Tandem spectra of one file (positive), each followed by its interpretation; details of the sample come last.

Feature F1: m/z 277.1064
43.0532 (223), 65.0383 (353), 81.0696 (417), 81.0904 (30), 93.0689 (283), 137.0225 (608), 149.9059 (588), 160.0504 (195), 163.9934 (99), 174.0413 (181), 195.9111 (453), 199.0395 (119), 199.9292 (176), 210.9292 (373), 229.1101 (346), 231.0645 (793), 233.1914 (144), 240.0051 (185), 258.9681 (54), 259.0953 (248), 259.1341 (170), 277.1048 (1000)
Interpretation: Small ions: 93.0689 C7H9+, 81.0696 C6H9+, 65.0383 C5H5+, 43.0532 C3H7+. Eluted at 3.5 min.

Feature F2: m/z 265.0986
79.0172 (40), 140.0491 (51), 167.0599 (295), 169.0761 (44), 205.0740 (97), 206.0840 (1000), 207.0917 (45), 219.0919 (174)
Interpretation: [M+H]+ of C16H12N2O2, probably Perlolyrine, OCc1ccc(-c2nccc3c2[nH]c2ccccc23)o1. (p = 0.76). Eluted at 3.6 min.
Annotated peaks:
79.0172 C5H3O+
140.0491 C10H6N+
167.0599 C11H7N2+ (piece *c1nccc2c1[nH]c1ccccc12)
169.0761 C11H9N2+ (piece *c1nccc2c1[nH]c1ccccc12)
206.0840 C14H10N2+•
207.0917 C14H11N2+ (C2H2O2 lost)
219.0919 C15H11N2+ (CH2O2 lost)
Possible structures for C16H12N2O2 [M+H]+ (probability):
Perlolyrine, OCc1ccc(-c2nccc3c2[nH]c2ccccc23)o1, p=0.76
[2-(9H-pyrido[3,4-b]indol-1-yl)furan-3-yl]methanol, OCc1ccoc1-c1nccc2c1[nH]c1ccccc12, p=0.03
not listed, p=0.21

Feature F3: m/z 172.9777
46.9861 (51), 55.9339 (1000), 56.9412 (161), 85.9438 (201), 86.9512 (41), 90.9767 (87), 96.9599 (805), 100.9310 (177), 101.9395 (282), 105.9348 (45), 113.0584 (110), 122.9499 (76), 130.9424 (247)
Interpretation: Reads as inorganic or metal-containing ion. (p = 0.80). Eluted at 3.5 min.

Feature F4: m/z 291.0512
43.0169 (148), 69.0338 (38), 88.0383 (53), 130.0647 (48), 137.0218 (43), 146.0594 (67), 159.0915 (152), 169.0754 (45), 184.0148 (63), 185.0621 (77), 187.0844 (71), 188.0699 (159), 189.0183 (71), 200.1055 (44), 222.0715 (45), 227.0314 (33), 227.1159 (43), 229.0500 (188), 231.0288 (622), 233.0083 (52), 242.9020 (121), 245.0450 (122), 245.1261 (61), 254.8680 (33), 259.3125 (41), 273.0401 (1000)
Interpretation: Tentative composition C14H11O7+. Eluted at 3.5 min.

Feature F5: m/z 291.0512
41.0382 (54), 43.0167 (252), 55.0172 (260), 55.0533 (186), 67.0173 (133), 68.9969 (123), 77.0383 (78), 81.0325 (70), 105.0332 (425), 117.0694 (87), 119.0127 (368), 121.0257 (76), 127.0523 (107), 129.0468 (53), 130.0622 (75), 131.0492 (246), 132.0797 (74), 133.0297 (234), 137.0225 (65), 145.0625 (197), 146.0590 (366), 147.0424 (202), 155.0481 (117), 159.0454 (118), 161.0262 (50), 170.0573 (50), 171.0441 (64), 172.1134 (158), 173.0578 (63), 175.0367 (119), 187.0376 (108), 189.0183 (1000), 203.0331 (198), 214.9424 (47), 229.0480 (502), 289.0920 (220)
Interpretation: Tentative composition C14H11O7+. (p = 0.61). Eluted at 3.5 min.
Annotated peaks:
41.0382 C3H5+
55.0172 C3H3O+
67.0173 C4H3O+
68.9969 C3HO2+
77.0383 C6H5+
81.0325 C5H5O+
105.0332 C7H5O+
131.0492 C9H7O+
137.0225 C7H5O3+
155.0481 C11H7O+
171.0441 C11H7O2+
187.0376 C11H7O3+
203.0331 C11H7O4+ (C3H4O3 lost)
229.0480 C13H9O4+ (CH2O3 lost)
Possible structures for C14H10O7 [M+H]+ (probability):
COC(=O)c1c(O)c(O)cc2oc3cc(C)oc(=O)c3c12, p=0.10
not listed, p=0.90

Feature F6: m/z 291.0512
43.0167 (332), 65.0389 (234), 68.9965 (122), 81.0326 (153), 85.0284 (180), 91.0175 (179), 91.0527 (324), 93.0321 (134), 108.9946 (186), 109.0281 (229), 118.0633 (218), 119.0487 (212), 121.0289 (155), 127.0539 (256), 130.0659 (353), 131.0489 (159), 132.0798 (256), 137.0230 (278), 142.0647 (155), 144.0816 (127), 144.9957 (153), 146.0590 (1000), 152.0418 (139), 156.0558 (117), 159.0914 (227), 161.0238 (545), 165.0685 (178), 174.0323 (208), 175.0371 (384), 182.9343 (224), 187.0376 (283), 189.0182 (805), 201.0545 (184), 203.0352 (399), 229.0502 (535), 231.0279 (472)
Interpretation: Tentative composition C14H11O7+. Eluted at 3.5 min.

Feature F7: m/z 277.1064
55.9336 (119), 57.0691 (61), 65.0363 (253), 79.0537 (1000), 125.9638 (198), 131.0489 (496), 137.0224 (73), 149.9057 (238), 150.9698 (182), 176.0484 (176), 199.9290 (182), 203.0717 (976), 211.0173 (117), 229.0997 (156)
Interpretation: Tentative composition C13H18NaO5+. Eluted at 3.5 min.

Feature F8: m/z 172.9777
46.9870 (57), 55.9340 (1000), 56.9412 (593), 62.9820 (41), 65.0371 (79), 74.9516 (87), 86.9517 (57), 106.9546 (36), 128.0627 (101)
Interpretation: Reads as inorganic or metal-containing ion. (p = 0.80). Eluted at 3.5 min.

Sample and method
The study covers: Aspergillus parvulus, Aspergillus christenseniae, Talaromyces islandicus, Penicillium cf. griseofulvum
MS platform: 6545 Q-TOF LC/MS
Data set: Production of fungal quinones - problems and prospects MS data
Tags: Penicillium, quinones, toluquinone, terreic acid, anthraquinones
MassIVE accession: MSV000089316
